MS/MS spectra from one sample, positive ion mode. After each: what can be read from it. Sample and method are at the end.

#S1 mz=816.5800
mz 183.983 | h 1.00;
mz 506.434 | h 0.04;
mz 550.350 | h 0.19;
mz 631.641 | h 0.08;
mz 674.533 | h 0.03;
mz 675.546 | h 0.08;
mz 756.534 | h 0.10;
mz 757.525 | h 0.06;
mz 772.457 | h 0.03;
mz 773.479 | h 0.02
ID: Ion formula C46H84NNaO7P+; adduct and structure open. Another ion of the same compound would help confirm this. Much of the strong signal is not assigned to this ion. Elutes at 2436 s.

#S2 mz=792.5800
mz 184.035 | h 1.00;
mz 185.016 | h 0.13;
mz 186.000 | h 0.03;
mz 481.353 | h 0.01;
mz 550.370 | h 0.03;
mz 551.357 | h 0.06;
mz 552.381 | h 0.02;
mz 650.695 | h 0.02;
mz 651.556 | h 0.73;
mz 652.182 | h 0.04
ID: Best ion formula, uncertain: C46H83NO7P+. Elutes at 2408 s.

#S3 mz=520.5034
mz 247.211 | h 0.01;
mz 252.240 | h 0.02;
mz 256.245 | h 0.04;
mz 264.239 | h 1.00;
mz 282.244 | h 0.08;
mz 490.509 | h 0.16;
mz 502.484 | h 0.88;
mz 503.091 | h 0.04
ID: Ion formula C34H66NO2+; adduct and structure open. This scan alone may not settle the call. Much of the strong signal is not assigned to this ion. Elutes at 2639 s.

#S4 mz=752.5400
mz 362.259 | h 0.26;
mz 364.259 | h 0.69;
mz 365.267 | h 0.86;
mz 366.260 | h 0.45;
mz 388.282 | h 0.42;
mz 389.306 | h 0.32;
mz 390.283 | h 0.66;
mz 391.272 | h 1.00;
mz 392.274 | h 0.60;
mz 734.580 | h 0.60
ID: Best ion formula, uncertain: C43H77NO7P+. The selected precursor is its M+2 isotope peak. Elutes at 2588 s.

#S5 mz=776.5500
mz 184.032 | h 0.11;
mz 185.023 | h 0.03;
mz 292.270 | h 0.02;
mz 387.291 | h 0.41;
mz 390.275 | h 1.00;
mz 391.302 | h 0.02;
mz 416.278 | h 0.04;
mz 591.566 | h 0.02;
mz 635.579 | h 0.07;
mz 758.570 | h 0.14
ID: Best ion formula, uncertain: C45H79NO7P+. This scan alone may not settle the call. Elutes at 2658 s.

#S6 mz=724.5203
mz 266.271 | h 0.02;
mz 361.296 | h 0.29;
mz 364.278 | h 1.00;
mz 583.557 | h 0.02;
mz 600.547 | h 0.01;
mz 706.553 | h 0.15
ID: Best ion formula, uncertain: C41H75NO7P+. This scan alone may not settle the call. Elutes at 2654 s.

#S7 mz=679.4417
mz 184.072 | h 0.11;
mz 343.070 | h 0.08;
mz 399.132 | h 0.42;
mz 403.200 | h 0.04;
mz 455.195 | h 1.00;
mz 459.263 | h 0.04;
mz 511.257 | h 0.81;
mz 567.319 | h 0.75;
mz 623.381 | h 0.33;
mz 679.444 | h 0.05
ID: Mass differences fit C4H8 to 623.381. Ion C42H64O5P+, likely [M+H]+ of C42H63O5P; structure open. Elutes at 2463 s.

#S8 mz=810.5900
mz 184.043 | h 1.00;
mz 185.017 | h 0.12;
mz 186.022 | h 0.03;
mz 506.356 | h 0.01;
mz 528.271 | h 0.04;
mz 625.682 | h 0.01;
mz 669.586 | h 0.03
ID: Best ion formula, uncertain: C46H85NO8P+. This scan alone may not settle the call. Elutes at 2411 s.

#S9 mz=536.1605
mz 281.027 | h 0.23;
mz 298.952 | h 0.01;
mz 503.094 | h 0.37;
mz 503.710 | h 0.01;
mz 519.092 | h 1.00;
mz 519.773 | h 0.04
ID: Likely siloxane background ion. This scan alone may not settle the call. Elutes at 2458 s.

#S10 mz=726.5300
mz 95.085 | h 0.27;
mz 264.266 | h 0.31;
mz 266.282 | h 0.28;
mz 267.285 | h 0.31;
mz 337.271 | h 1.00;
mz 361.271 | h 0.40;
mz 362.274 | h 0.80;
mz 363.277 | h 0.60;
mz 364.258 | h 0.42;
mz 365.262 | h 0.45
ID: By mass alone: 95.085 C7H11+. Elutes at 2618 s.

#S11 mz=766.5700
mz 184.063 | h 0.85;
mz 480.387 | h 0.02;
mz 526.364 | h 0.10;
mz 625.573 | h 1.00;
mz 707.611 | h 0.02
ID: Best ion formula, uncertain: C44H81NO7P+. This scan alone may not settle the call. Elutes at 2509 s.

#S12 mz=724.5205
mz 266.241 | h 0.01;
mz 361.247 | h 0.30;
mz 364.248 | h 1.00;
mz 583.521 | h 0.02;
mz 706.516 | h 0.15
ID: Best ion formula, uncertain: C41H75NO7P+. Elutes at 2593 s.

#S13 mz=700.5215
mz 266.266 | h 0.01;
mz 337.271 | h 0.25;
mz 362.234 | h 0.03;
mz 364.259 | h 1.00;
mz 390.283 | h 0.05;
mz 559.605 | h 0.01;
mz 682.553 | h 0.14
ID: Best ion formula, uncertain: C39H75NO7P+. Elutes at 2697 s.

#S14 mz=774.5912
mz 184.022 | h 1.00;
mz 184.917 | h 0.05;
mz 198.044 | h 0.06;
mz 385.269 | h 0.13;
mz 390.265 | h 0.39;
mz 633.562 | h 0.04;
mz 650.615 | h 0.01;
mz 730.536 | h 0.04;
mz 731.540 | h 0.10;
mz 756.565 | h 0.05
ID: Best ion formula, uncertain: C43H85NO8P+. This scan alone may not settle the call. Elutes at 2655 s.

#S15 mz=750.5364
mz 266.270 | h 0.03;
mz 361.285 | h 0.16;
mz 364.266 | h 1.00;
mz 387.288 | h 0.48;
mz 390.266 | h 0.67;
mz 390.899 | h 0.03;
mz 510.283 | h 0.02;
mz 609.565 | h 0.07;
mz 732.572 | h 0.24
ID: Ion formula C43H77NO7P+; adduct and structure open. Elutes at 2600 s.

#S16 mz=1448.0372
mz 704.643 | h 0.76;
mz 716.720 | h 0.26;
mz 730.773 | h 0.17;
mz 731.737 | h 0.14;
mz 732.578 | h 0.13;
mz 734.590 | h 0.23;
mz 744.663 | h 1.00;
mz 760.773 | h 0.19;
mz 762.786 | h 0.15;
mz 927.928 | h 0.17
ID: Ion formula C82H149N2O14P2+; adduct and structure open. Another ion of the same compound would help confirm this. Much of the strong signal is not assigned to this ion. Elutes at 2581 s.

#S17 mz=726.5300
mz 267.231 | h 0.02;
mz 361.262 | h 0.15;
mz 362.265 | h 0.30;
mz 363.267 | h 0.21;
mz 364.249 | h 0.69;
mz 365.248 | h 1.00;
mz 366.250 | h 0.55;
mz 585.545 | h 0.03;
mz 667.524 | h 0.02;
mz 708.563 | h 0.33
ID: Best ion formula, uncertain: C41H75NO7P+. The selected precursor is its M+2 isotope peak. Elutes at 2556 s.

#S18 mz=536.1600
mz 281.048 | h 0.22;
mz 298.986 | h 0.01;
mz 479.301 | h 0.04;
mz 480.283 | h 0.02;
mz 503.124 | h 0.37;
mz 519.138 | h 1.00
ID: Likely siloxane background ion. This scan alone may not settle the call. Elutes at 2518 s.

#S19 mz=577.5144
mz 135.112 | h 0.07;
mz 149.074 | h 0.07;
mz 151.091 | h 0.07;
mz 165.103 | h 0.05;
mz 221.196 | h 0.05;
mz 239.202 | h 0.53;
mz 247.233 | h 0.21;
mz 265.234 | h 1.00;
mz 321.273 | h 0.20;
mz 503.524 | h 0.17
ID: Ion formula C37H69O4+; adduct and structure open. This scan alone may not settle the call. Elutes at 2680 s.

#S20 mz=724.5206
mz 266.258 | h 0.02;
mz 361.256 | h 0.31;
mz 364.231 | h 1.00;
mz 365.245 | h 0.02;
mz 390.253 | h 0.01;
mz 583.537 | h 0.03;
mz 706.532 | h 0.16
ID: Best ion formula, uncertain: C41H75NO7P+. This scan alone may not settle the call. Elutes at 2531 s.

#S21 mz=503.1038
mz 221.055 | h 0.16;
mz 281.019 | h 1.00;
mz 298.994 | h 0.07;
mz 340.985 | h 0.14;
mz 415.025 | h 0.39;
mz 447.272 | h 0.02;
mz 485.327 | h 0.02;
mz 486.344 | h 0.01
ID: Likely siloxane background ion. This scan alone may not settle the call. Elutes at 2483 s.

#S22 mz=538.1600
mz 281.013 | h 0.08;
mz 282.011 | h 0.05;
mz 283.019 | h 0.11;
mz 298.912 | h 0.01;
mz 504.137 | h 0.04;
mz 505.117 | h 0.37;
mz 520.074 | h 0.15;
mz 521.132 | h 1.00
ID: Mass differences fit NH3 to 521.132. Tentative formulas, best first: C27H28N3O7S+ (78% of fragment height). Elutes at 2462 s.

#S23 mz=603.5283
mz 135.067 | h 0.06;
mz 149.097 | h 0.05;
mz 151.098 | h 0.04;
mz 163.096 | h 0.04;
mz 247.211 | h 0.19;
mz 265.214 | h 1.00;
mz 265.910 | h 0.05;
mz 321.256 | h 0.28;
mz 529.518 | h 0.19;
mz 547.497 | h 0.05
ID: Best ion formula, uncertain: C39H71O4+. This scan alone may not settle the call. Elutes at 2687 s.

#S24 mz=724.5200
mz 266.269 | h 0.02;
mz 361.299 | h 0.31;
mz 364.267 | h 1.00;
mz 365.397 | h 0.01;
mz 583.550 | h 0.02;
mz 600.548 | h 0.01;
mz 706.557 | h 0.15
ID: Best ion formula, uncertain: C41H75NO7P+. This scan alone may not settle the call. Elutes at 2720 s.

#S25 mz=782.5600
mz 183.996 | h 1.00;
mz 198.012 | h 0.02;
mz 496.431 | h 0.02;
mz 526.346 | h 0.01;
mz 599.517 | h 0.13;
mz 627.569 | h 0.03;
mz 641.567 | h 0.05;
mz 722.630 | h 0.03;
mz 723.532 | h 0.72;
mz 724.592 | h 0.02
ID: Probably PC 34:1, C42H82NO8P, as [M+Na]+. This scan alone may not settle the call. Elutes at 2545 s.

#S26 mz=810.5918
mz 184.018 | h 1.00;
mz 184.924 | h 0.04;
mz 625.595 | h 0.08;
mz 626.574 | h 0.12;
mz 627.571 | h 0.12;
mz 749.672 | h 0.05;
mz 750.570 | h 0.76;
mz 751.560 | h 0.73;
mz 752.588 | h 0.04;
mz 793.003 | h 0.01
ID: Mass differences fit C2H4O2 to 750.570. Best ion formula, uncertain: C46H85NO8P+. Much of the strong signal is not assigned to this ion. Elutes at 2597 s.

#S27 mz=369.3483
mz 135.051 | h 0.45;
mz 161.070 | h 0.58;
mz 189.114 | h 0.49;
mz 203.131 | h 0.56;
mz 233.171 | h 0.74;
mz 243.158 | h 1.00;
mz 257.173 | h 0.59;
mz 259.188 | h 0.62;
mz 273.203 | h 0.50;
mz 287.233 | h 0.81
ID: Best ion formula, uncertain: C27H45+. This scan alone may not settle the call. Much of the strong signal is not assigned to this ion. Elutes at 2400 s.

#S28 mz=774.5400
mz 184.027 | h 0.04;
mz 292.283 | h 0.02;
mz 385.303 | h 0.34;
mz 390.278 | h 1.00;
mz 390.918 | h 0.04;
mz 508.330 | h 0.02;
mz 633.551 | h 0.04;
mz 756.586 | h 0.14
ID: Best ion formula, uncertain: C45H77NO7P+. This scan alone may not settle the call. Elutes at 2493 s.

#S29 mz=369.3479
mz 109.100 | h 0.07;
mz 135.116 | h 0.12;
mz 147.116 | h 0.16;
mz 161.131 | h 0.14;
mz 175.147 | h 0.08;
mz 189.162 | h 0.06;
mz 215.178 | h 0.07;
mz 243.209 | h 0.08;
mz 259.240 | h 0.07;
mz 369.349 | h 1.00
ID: [M+H-H2O]+ of C27H46O; a weak lead is Cholesterol, CC(C)CCCC(C)C1CCC2C3CC=C4CC(O)CCC4(C)C3CCC12C or something close to it. Elutes at 2463 s.
Possible structures for C27H46O [M+H-H2O]+ (probability): Cholesterol, CC(C)CCCC(C)C1CCC2C3CC=C4CC(O)CCC4(C)C3CCC12C 0.31; none of these 0.69

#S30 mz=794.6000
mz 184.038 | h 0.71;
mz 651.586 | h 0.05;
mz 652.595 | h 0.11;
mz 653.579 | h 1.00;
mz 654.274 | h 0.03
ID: Best ion formula, uncertain: C46H85NO7P+. Elutes at 2674 s.

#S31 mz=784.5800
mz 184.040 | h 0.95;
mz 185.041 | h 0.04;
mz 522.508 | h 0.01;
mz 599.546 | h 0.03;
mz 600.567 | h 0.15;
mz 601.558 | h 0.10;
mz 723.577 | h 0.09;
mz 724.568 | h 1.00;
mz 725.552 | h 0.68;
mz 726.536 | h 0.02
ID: Best ion formula, uncertain: C44H83NO8P+. Elutes at 2635 s.

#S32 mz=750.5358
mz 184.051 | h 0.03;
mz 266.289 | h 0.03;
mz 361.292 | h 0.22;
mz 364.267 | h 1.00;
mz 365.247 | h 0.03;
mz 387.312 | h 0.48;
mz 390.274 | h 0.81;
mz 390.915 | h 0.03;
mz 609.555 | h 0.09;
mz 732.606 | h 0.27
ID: Best ion formula, uncertain: C43H77NO7P+. This scan alone may not settle the call. Elutes at 2664 s.

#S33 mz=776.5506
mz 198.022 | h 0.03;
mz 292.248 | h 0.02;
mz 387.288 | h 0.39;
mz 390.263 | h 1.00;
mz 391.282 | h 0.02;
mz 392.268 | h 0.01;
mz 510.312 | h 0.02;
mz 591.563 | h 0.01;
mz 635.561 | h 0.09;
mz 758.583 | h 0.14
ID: Best ion formula, uncertain: C45H79NO7P+. This scan alone may not settle the call. Elutes at 2596 s.

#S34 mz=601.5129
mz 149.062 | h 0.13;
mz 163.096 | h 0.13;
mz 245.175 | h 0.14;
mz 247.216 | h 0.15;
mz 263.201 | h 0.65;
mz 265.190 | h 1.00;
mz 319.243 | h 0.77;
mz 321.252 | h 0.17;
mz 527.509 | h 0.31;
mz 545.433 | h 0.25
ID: Best ion formula, uncertain: C39H69O4+. This scan alone may not settle the call. Elutes at 2445 s.

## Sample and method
Organism: Homo sapiens
Mass spectrometer: LTQ Orbitrap Velos
Preparation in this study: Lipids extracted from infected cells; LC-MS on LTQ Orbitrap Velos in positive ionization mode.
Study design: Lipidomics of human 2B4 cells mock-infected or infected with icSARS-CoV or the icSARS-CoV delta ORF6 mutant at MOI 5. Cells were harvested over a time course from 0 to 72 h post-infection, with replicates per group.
Material: cells
Treatment: icSARS-CoV delta ORF6 mutant infection
Dose: MOI 5
Method: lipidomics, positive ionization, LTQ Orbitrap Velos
Time: 48 h post-infection
Strain: 2B4
Dataset: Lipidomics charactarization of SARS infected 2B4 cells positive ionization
